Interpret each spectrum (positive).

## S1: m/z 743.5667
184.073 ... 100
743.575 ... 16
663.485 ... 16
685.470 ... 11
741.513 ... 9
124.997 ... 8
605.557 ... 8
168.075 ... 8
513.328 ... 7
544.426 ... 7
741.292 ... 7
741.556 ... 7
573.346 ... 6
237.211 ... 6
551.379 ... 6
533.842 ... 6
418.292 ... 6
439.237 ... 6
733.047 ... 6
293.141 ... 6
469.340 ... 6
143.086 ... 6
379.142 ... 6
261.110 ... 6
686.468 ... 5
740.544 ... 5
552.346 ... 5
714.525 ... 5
A weak lead: SM 36:3;O3, C41H79N2O7P, [M+H]+. It comes off at 10.2 min.
Peaks: 124.997 C4HN2O3+ | 143.086 C11H11+ | 184.073 C5H15NO4P+ | 469.340 C22H50N2O6P+ | 551.379 C27H56N2O7P+ (C14H24 lost) | 663.485 C38H68N2O5P+ (C3H12O2 lost) | 743.575 C41H80N2O7P+ (precursor)

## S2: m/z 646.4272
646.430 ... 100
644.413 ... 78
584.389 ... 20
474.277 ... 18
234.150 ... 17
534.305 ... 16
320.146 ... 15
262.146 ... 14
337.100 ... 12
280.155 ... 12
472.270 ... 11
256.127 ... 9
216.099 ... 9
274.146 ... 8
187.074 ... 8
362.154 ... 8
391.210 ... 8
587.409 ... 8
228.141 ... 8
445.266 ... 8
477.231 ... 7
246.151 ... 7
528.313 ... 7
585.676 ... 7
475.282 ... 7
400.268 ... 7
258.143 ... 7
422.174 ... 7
Ion formula probably C35H61NNaO8+. A better scan would help confirm this. It comes off at 10.2 min.
Peaks: 187.074 C10H12NaO2+ | 216.099 C11H15NNaO2+ | 234.150 C14H20NO2+ | 246.151 C15H20NO2+ | 262.146 C15H20NO3+ | 274.146 C16H20NO3+ | 280.155 C15H22NO4+ | 472.270 C25H39NNaO6+ (C10H22O2 lost) | 534.305 C27H45NNaO8+ (C8H16 lost) | 584.389 C33H55NNaO6+ (C2H6O2 lost) | 646.430 C35H61NNaO8+ (precursor)

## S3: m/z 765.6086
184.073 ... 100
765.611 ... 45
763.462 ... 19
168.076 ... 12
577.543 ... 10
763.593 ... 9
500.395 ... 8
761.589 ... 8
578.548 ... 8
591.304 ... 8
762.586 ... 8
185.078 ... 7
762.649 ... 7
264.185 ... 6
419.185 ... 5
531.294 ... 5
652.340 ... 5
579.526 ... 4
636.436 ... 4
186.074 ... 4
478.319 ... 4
Ion C41H86N2O8P+, likely [M+NH4]+ of C41H82NO8P; structure open. A better scan would help confirm this. It comes off at 10.2 min.
Peaks: 184.073 C5H15NO4P+ | 577.543 C33H74N2O3P+ (C8H12O5 lost) | 578.548 C37H72NO3+ (C4H14NO5P lost) | 579.526 C32H72N2O4P+ (C9H14O4 lost) | 765.611 C41H86N2O8P+ (precursor)

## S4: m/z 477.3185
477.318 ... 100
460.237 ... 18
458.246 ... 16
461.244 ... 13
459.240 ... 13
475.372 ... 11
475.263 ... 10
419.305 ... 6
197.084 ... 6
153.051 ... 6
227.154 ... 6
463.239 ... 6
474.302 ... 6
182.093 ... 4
Ion formula probably C26H46NaO6+. A better scan would help confirm this. It comes off at 10.2 min.

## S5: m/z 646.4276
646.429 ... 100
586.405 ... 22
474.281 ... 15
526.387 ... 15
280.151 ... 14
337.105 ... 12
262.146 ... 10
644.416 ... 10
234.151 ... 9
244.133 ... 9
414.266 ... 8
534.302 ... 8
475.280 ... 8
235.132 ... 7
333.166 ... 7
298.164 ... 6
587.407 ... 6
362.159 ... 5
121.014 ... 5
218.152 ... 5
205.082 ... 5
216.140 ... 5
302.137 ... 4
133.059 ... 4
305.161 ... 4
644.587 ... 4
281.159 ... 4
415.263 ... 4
Ion formula probably C35H61NNaO8+. It comes off at 10.3 min.
Peaks: 121.014 C3H5O5+ | 216.140 C14H18NO+ | 218.152 C12H21NNaO+ | 234.151 C14H20NO2+ | 262.146 C15H20NO3+ | 280.151 C13H23NNaO4+ | 281.159 C12H25O7+ | 305.161 C14H25O7+ | 362.159 C17H25NNaO6+ | 414.266 C23H37NNaO4+ | 474.281 C25H41NNaO6+ (C10H20O2 lost) | 534.302 C27H45NNaO8+ (C8H16 lost) | 586.405 C33H57NNaO6+ (C2H4O2 lost) | 646.429 C35H61NNaO8+ (precursor)

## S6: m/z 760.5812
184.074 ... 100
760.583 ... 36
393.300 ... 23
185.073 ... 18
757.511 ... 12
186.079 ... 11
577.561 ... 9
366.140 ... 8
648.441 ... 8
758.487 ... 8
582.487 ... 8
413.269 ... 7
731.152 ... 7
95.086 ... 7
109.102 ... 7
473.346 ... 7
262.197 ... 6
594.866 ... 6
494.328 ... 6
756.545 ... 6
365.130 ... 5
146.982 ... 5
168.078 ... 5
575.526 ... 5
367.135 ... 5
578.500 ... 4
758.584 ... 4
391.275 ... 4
Probably PC 34:1, C42H82NO8P, as [M+H]+. It comes off at 10.4 min.
Peaks: 95.086 C7H11+ | 109.102 C8H13+ | 168.078 C5H15NO3P+ | 184.074 C5H15NO4P+ | 393.300 C24H41O4+ | 494.328 C24H49NO7P+ | 582.487 C31H69NO6P+ (C11H14O2 lost) | 760.583 C42H83NO8P+ (precursor)

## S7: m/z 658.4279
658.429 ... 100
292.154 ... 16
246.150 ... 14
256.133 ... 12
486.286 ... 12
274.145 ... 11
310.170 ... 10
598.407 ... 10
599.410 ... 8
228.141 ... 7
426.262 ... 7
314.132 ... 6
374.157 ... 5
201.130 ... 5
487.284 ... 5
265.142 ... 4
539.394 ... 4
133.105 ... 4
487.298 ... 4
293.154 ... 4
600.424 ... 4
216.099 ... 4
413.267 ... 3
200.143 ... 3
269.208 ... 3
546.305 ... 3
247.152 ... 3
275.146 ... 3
Mass differences fit C2H4O2 to 598.407. It comes off at 10.4 min.

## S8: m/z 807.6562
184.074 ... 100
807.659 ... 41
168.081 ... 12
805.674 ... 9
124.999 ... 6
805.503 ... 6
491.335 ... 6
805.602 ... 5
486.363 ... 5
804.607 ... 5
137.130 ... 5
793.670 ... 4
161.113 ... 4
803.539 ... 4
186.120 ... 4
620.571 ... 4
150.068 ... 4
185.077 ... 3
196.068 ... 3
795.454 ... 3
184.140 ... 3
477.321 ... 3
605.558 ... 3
Ion C44H92N2O8P+, likely [M+NH4]+ of C44H88NO8P; structure open. It comes off at 10.6 min.
Peaks: 168.081 C12H10N+ | 184.074 C5H15NO4P+ | 620.571 C36H79NO4P+ (C8H13NO4 lost) | 807.659 C44H92N2O8P+ (precursor)

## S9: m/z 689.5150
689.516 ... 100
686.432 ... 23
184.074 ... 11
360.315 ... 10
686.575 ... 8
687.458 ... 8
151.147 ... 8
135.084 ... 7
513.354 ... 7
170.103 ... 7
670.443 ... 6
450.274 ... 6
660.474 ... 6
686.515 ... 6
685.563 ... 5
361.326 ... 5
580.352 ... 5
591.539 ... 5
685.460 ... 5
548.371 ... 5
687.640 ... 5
Mass differences fit H3PO4 to 591.539. Fragments with one fitting formula: 170.103 C6H12N5O+. It comes off at 10.6 min.

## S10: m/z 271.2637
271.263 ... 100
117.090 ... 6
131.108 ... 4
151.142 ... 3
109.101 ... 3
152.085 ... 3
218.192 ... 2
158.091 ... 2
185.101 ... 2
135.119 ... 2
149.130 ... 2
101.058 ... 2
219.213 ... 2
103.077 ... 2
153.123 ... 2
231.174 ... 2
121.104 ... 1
Ion C17H35O2+, likely [M+H]+ of C17H34O2; structure open. It comes off at 10.6 min.

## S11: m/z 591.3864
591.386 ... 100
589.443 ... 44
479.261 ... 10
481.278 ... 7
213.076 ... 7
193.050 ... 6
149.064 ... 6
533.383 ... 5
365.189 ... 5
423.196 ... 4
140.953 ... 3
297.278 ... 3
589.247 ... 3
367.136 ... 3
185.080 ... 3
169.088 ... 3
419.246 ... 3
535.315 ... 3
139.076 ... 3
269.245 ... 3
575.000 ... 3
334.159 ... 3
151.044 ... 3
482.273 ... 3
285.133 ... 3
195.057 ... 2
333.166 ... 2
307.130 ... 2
Ion formula probably C32H56NaO8+. A better scan would help confirm this. It comes off at 10.7 min.

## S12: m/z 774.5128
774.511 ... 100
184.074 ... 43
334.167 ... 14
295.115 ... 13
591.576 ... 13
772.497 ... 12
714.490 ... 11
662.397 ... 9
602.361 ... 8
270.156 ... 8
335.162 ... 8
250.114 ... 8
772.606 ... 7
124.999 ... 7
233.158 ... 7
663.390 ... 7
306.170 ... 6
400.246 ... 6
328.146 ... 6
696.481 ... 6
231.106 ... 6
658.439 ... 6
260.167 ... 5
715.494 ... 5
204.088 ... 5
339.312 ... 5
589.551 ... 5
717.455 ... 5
Ion formula probably C44H73NO8P+. A better scan would help confirm this. It comes off at 10.7 min.
Peaks: 124.999 C2H6O4P+ | 184.074 C5H15NO4P+ | 204.088 C8H14NO5+ | 260.167 C16H22NO2+ | 306.170 C17H24NO4+ | 334.167 C18H24NO5+ | 335.162 C15H28O6P+ | 602.361 C34H53NO6P+ (C10H20O2 lost) | 658.439 C42H61NO3P+ (C2H12O5 lost) | 714.490 C42H69NO6P+ (C2H4O2 lost) | 717.455 C41H66O8P+ (C3H7N lost) | 774.511 C44H73NO8P+ (precursor)

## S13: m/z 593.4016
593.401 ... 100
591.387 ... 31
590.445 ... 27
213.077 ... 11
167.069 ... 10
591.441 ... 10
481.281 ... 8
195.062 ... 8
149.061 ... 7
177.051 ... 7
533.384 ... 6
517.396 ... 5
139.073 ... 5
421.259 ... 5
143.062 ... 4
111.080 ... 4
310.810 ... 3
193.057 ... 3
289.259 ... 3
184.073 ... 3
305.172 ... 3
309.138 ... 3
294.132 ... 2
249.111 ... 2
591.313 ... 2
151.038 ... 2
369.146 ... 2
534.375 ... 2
Ion formula probably C32H58NaO8+. It comes off at 10.7 min.

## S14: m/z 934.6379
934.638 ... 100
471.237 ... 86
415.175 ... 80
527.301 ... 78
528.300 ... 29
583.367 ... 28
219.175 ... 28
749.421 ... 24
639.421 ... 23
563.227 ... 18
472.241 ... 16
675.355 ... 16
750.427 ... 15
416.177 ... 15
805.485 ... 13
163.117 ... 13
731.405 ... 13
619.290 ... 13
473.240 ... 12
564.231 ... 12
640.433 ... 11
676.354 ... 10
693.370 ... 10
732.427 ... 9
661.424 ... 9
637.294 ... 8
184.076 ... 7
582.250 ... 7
Ion formula probably C56H88NO10+. This ion alone may not settle the call. It comes off at 10.8 min.
Peaks: 184.076 C12H10NO+ | 219.175 C15H23O+ | 415.175 C23H27O7+ | 471.237 C27H35O7+ | 527.301 C31H43O7+ | 528.300 C30H42NO7+ | 640.433 C42H58NO4+ | 693.370 C40H53O10+ | 749.421 C44H61O10+ (C12H27N lost) | 750.427 C43H60NO10+ (C13H28 lost) | 805.485 C48H69O10+ (C8H19N lost) | 934.638 C56H88NO10+ (precursor)

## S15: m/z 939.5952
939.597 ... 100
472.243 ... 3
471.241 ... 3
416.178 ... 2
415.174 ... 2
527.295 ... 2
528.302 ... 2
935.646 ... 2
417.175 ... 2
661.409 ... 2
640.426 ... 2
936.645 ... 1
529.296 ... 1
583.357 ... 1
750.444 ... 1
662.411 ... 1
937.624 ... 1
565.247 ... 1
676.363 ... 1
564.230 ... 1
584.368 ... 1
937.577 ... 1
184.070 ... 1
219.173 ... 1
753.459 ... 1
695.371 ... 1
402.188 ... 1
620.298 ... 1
[M+Na]+ of C56H84O10; a weak lead is CC(C)(C)c1cc(CCC(=O)OCC(CO)(COC(=O)CCc2cc(C(C)(C)C)c(O)c(C(C)(C)C)c2)COC(=O)CCc2cc(C(C)(C)C)c(O)c(C(C)(C)C)c2)cc(C(C)(C)C)c1O or something close to it. A better scan would help confirm this. It comes off at 10.8 min.
Peaks: 471.241 C27H35O7+ | 527.295 C29H44NaO7+ | 565.247 C32H37O9+ | 583.357 C33H52NaO7+ | 939.597 C56H84NaO10+ (precursor)
Possible structures for C56H84O10 [M+Na]+ (probability): CC(C)(C)c1cc(CCC(=O)OCC(CO)(COC(=O)CCc2cc(C(C)(C)C)c(O)c(C(C)(C)C)c2)COC(=O)CCc2cc(C(C)(C)C)c(O)c(C(C)(C)C)c2)cc(C(C)(C)C)c1O: 31% | COCC(COC(=O)CCc1cc(C(C)C)c(O)c(C(C)(C)C)c1)(COC(=O)CCc1cc(C(C)(C)C)c(O)c(C(C)(C)C)c1)COC(=O)CCc1cc(C(C)(C)C)c(O)c(C(C)(C)C)c1: 5% | something else: 64%

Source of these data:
Source: Tunicata
Instrument: Bruker Maxis qTOF
Preparation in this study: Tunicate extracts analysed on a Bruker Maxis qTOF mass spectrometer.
Sample: setting: South Africa marine collection; method: Bruker Maxis qTOF; material: tunicate extract
Study: South African Tunicate Collection
